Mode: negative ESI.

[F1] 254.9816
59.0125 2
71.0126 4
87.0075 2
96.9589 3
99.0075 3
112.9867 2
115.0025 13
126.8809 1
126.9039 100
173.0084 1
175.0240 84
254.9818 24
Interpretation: Likely formula C6H8O9S ([M-H]-, ion C6H7O9S-). The spectrum may be mixed. Retention 1.2 min. Collision energy 30.

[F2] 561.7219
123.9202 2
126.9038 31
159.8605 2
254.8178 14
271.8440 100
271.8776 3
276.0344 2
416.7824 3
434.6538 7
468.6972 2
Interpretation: Reads as inorganic or metal-containing ion. Retention 1.2 min. Collision energy 30.

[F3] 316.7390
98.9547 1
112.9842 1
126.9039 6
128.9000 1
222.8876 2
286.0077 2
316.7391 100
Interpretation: Reads as inorganic or metal-containing ion. Retention 1.3 min. Collision energy 30.

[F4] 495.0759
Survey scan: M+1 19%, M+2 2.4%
68.9944 46 CF3-
112.9844 100 C2F3O2-
Interpretation: Likely formula C17H18O10 ([M+CF3COO]-, ion C19H18F3O12-). Another ion of the same compound would help confirm this. Retention 1.3 min. Collision energy 30.

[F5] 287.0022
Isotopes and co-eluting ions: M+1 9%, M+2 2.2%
68.9944 40 CF3-
112.9844 100 C2F3O2-
Interpretation: [M+CF3COO]- of C6H6O6; best candidate, uncertain: Dehydroascorbic acid, O=C1OC(C(O)CO)C(=O)C1=O. Another ion of the same compound would help confirm this. Retention 1.3 min. Collision energy 30.

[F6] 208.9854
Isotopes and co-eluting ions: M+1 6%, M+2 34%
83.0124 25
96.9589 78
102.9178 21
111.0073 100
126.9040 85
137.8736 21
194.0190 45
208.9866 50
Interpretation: Losses from the precursor: H3PO4 to 111.0073. By mass alone: 111.0073 C5H3O3-. Retention 1.3 min. Collision energy 30.

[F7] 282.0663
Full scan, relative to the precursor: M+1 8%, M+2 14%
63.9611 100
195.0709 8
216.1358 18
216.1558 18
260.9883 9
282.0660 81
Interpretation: No confident match or formula. Retention 1.3 min. Collision energy 30.

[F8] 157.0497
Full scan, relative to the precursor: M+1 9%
68.8899 1
113.0596 100 C6H9O2- (loss of CO2)
157.0501 17 C7H9O4- precursor
Interpretation: Best ion formula, uncertain: C7H9O4-. Another ion of the same compound would help confirm this. Retention 1.3 min. Collision energy 30.

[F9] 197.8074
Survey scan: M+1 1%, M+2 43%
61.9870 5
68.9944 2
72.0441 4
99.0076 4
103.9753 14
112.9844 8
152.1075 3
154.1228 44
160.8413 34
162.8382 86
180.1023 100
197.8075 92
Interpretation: Reads as inorganic or metal-containing ion. Retention 1.3 min. Collision energy 30.

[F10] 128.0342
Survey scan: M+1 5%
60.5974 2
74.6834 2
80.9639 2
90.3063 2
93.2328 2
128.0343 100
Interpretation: Best ion formula, uncertain: C5H6NO3-. This scan alone may not settle the call. Retention 1.3 min. Collision energy 30.

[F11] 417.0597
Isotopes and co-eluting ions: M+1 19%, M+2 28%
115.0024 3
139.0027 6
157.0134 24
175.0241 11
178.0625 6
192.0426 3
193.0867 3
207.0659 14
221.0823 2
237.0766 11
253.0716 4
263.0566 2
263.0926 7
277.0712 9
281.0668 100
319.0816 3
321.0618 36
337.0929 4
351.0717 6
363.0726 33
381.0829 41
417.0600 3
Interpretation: Composition C17H18ClO10-; not identified further. Another ion of the same compound would help confirm this. Retention 1.3 min. Collision energy 30.

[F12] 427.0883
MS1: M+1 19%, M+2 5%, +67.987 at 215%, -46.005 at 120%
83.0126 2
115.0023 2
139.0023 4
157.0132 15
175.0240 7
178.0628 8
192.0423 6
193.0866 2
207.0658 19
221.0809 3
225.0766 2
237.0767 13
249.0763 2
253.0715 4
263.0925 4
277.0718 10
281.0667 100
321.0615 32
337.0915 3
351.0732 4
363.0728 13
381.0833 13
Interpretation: Composition C18H19O12-; not identified further. Another ion of the same compound would help confirm this. Retention 1.3 min. Collision energy 30.

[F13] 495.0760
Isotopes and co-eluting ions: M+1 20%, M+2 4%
68.9944 46 CF3-
112.9844 100 C2F3O2-
Interpretation: Likely formula C17H18O10 ([M+CF3COO]-, ion C19H18F3O12-). Another ion of the same compound would help confirm this. Retention 1.3 min. Collision energy 30.

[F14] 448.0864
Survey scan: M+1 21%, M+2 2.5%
68.9944 42 CF3-
112.9844 100 C2F3O2-
Interpretation: Best ion formula, uncertain: C18H17F3NO9-. Another ion of the same compound would help confirm this. Retention 1.3 min. Collision energy 30.

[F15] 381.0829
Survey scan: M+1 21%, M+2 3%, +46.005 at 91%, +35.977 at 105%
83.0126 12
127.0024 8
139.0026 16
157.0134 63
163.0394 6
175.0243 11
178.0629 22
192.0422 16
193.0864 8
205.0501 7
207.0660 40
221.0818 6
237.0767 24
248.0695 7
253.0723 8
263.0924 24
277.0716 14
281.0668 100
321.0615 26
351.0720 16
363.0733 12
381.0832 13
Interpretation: Composition C17H17O10-; not identified further. Retention 1.3 min. Collision energy 30.

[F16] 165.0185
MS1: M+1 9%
121.0074 1
121.0284 100 C7H5O2- (loss of CO2)
139.0391 10
165.0185 59 C8H5O4- precursor
Interpretation: Likely formula C8H6O4 ([M-H]-, ion C8H5O4-). This scan alone may not settle the call. Retention 1.3 min. Collision energy 30.

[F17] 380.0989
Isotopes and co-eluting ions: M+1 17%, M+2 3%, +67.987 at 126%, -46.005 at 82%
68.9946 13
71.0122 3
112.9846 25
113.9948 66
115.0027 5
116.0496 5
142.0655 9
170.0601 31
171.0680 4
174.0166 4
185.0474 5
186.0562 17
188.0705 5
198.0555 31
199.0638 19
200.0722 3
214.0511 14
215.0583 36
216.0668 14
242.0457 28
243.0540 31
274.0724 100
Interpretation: Composition C17H18NO9-; not identified further. Another ion of the same compound would help confirm this. Retention 1.4 min. Collision energy 30.

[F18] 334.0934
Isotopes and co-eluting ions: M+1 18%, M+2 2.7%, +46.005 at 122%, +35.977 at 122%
72.9919 11 C2HO3-
99.0077 14 C4H3O3-
111.0074 22 C5H3O3-
113.9947 100 C4H2O4-•
115.0029 16 C4H3O4-
116.0493 32 C8H6N-
125.0233 10 C6H5O3-
142.0653 28 C10H8N-
156.0055 47 C6H4O5-•
156.0448 12 C10H6NO-
158.0605 15 C10H8NO-
170.0603 59 C11H8NO-
185.0473 15 C11H7NO2-•
186.0549 26 C11H8NO2-
198.0555 48 C12H8NO2-
199.0630 20 C12H9NO2-•
214.0519 14
215.0584 45 C12H9NO3-•
242.0461 25
243.0537 32
257.0696 37
274.0721 22
Interpretation: Best ion formula, uncertain: C16H16NO7-. Retention 1.4 min. Collision energy 30.

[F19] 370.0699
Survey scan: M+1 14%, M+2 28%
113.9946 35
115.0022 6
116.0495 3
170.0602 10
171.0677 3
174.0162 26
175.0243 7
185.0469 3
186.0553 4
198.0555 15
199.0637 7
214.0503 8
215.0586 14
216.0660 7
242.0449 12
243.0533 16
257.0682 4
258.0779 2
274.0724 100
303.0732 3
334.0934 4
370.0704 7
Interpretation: Composition C16H17ClNO7-; not identified further. Another ion of the same compound would help confirm this. Retention 1.4 min. Collision energy 30.

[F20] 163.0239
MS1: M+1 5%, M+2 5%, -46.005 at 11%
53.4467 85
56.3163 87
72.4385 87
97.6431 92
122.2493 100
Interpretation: Best ion formula, uncertain: C5H7O6-. Another ion of the same compound would help confirm this. Retention 1.4 min. Collision energy 30.

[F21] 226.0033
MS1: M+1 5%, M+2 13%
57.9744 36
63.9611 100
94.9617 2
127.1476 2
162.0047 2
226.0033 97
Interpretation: Ranked ion formulas (unconfirmed): C5H8NO7S- (score 0.09, explains 79%). Retention 1.4 min. Collision energy 30.

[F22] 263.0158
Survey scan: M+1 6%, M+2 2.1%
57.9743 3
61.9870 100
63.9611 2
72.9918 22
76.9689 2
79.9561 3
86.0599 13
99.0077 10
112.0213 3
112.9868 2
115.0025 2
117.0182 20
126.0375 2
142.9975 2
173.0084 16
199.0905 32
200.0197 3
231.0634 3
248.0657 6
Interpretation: Reads as inorganic or metal-containing ion. This scan alone may not settle the call. Retention 1.4 min. Collision energy 30.

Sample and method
Organism or sample type: Arabidopsis thaliana
Instrument: Thermo Q Exactive HF hybrid Orbitrap
Preparation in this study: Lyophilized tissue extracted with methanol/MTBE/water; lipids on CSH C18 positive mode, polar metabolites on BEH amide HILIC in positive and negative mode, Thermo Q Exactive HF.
Method: HILIC amide, negative mode
Material: plant tissue
Study: Arabidopsis Nit1 knockout metabolomics
